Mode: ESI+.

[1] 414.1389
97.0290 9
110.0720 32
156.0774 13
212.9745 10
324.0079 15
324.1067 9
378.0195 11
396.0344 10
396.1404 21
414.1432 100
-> By mass alone: 156.0774 C6H10N3O2+, 110.0720 C5H8N3+, 97.0290 C5H5O2+. Commonly read as 110.0720 (histidine immonium), though other structures fit. tR 158 s.

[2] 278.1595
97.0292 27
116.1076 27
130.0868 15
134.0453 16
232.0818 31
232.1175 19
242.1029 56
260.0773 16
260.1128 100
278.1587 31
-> Precursor loses C6H10O5 to 116.1076. By mass alone: 130.0868 C6H12NO2+, 116.1076 C6H14NO+. tR 156 s.

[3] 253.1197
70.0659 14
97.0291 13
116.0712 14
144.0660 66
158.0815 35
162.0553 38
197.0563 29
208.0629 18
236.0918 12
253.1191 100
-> Ion formula probably C12H17N2O4+. tR 158 s.
Assigned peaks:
70.0659 C4H8N+
97.0291 C5H5O2+
116.0712 C5H10NO2+
144.0660 C6H10NO3+
158.0815 C7H12NO3+
162.0553 C9H8NO2+
197.0563 C8H9N2O4+
236.0918 C12H14NO4+
253.1191 precursor

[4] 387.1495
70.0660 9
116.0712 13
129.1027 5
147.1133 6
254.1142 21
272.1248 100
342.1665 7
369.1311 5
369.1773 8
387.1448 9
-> By mass alone: 147.1133 C6H15N2O2+, 129.1027 C6H13N2O+, 116.0712 C5H10NO2+, 70.0660 C4H8N+. tR 156 s.

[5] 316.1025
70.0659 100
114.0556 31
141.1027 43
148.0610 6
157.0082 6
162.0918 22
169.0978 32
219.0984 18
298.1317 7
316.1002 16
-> Ion formula probably C13H18NO8+. tR 156 s.
Assigned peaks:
70.0659 C4H8N+
114.0556 C5H8NO2+
148.0610 C5H10NO4+
162.0918 C10H12NO+

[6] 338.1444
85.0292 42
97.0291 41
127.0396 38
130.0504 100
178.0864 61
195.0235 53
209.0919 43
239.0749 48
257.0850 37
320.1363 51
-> Precursor loses H2O to 320.1363. By mass alone: 130.0504 C5H8NO3+, 127.0396 C6H7O3+, 97.0291 C5H5O2+, 85.0292 C4H5O2+. tR 158 s.

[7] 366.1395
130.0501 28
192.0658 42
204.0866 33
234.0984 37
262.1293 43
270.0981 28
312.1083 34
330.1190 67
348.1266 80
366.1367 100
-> Precursor loses 2 H2O to 330.1190, 3 H2O to 312.1083, C5H8O4 to 234.0984, C6H10O5 to 204.0866. By mass alone: 130.0501 C5H8NO3+. tR 158 s.

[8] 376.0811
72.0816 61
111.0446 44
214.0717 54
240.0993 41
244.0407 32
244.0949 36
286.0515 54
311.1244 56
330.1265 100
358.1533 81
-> Precursor loses C5H8O4 to 244.0407. By mass alone: 111.0446 C6H7O2+, 72.0816 C4H10N+. tR 156 s.

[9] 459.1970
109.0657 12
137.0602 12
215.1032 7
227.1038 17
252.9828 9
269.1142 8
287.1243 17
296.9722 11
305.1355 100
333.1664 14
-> Candidate ion formulas, none certain: C20H31N2O10+, score 0.49. By mass alone: 109.0657 C7H9O+. tR 159 s.

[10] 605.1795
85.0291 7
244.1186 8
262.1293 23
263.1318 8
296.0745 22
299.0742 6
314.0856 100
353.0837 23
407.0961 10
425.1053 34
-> Candidate ion formulas, none certain: C22H34N2NaO16+, score 0.10. By mass alone: 85.0291 C4H5O2+. tR 158 s.

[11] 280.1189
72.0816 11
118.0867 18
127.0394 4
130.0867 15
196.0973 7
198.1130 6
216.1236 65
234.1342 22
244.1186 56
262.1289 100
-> By mass alone: 130.0867 C6H12NO2+, 118.0867 C5H12NO2+, 72.0816 C4H10N+. tR 158 s.

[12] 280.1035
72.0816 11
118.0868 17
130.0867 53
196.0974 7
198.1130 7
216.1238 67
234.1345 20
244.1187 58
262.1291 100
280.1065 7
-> By mass alone: 130.0867 C6H12NO2+, 118.0868 C5H12NO2+, 72.0816 C4H10N+. tR 156 s.

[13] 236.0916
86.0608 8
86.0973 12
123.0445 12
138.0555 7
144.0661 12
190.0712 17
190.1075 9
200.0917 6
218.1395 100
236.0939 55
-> Ion formula probably C12H14NO4+. Much of the strong signal is not assigned to this ion. tR 156 s.

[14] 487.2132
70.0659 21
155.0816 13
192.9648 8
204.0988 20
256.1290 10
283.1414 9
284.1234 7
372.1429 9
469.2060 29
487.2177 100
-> Precursor loses H2O to 469.2060. By mass alone: 70.0659 C4H8N+. Commonly read as 70.0659 (proline immonium), though other structures fit. tR 158 s.

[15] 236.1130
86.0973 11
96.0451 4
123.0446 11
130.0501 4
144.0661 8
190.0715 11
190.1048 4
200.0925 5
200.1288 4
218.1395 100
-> Likely formula C9H17NO6 ([M+H]+, ion C9H18NO6+). Much of the strong signal is not assigned to this ion. tR 157 s.

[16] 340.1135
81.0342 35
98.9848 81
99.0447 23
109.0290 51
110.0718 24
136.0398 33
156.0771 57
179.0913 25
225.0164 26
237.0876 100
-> By mass alone: 156.0771 C6H10N3O2+, 110.0718 C5H8N3+, 109.0290 C6H5O2+, 99.0447 C5H7O2+, 81.0342 C5H5O+. Commonly read as 110.0718 (histidine immonium), though other structures fit. tR 155 s.

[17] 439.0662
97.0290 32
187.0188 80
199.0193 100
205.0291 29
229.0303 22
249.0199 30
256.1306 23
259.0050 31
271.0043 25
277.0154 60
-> Precursor loses C6H10O5 to 277.0154, C6H12O6 to 259.0050. By mass alone: 97.0290 C5H5O2+. tR 156 s.

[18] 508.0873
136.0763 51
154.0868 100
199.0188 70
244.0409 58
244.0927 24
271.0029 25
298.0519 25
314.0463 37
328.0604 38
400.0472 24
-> By mass alone: 154.0868 C8H12NO2+, 136.0763 C8H10NO+. Commonly read as 136.0763 (tyrosine immonium), though other structures fit. tR 155 s.

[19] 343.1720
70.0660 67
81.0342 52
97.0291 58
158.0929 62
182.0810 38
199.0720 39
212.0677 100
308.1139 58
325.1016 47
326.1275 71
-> By mass alone: 158.0929 C6H12N3O2+, 97.0291 C5H5O2+, 81.0342 C5H5O+, 70.0660 C4H8N+. Commonly read as 70.0660 (proline immonium), though other structures fit. tR 156 s.

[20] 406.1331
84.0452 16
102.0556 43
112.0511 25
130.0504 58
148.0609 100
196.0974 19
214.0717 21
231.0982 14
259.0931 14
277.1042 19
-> By mass alone: 130.0504 C5H8NO3+, 112.0511 C4H6N3O+, 102.0556 C4H8NO2+, 84.0452 C4H6NO+. Commonly read as 84.0452 (glutamate or glutamine fragment), though other structures fit. tR 154 s.

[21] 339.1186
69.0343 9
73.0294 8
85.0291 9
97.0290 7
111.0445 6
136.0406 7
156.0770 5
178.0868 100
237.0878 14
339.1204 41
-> Candidate ion formulas, none certain: C15H19N2O7+, score 0.81. If right, neutral C15H18N2O7, [M+H]+. Under C15H19N2O7+: assigned ions: 237.0878 C11H13N2O4+, 178.0868 C10H12NO2+, 136.0406 C7H6NO2+, 111.0445 C6H7O2+, 97.0290 C5H5O2+, 85.0291 C4H5O2+, 73.0294 C3H5O2+, 69.0343 C4H5O+. tR 156 s.

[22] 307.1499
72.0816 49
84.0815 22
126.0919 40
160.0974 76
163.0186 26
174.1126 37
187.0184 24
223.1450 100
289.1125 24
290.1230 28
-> Ion formula probably C12H23N2O7+. tR 157 s.
Assigned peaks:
72.0816 C4H10N+
84.0815 C5H10N+
126.0919 C7H12NO+
160.0974 C7H14NO3+
174.1126 C8H16NO3+

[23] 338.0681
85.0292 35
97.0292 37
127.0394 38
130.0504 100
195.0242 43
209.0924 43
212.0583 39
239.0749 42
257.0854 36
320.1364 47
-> By mass alone: 130.0504 C5H8NO3+, 127.0394 C6H7O3+, 97.0292 C5H5O2+, 85.0292 C4H5O2+. tR 158 s.

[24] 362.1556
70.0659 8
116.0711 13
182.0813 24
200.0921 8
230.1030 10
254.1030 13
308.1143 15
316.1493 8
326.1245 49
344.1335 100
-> By mass alone: 116.0711 C5H10NO2+, 70.0659 C4H8N+. tR 155 s.

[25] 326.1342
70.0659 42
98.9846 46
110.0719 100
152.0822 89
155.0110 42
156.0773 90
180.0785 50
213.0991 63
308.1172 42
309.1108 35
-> Candidate ion formulas, none certain: C14H20N3O6+, score 0.72. If right, neutral C14H19N3O6, [M+H]+. Under C14H20N3O6+: assigned ions: 156.0773 C6H10N3O2+, 152.0822 C7H10N3O+, 110.0719 C5H8N3+, 70.0659 C4H8N+. tR 159 s.

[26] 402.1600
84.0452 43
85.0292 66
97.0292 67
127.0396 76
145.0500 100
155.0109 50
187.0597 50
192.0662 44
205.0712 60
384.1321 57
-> Ion formula probably C14H28NO12+. tR 158 s.
Assigned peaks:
85.0292 C4H5O2+
97.0292 C5H5O2+
127.0396 C6H7O3+
145.0500 C6H9O4+
192.0662 C10H10NO3+
205.0712 C8H13O6+

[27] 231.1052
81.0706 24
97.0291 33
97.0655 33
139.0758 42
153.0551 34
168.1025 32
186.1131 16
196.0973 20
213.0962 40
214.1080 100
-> Precursor loses H2O to 213.0962. By mass alone: 97.0655 C6H9O+, 97.0291 C5H5O2+, 81.0706 C6H9+. tR 155 s.

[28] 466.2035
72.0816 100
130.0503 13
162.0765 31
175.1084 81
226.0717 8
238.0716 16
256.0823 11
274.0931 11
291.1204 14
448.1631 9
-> Candidate ion formulas, none certain: C18H32N3O11+, score 0.32. By mass alone: 130.0503 C5H8NO3+, 72.0816 C4H10N+. tR 157 s.

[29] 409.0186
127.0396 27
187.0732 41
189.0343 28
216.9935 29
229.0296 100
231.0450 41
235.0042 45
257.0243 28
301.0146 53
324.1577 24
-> By mass alone: 127.0396 C6H7O3+. tR 157 s.

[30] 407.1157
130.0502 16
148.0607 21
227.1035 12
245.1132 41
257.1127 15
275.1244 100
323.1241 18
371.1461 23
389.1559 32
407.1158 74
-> By mass alone: 130.0502 C5H8NO3+. tR 158 s.

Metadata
Source given for the study: cereal vinegar sediment (food)
Acquired on: Q Exactive HF-X
Preparation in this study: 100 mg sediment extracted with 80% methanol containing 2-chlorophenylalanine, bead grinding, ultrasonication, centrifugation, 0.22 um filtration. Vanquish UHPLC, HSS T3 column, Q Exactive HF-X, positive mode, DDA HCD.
Extract: 80% methanol
Method: positive mode, HSS T3, Q Exactive HF-X
Material: cereal vinegar sediment
Study: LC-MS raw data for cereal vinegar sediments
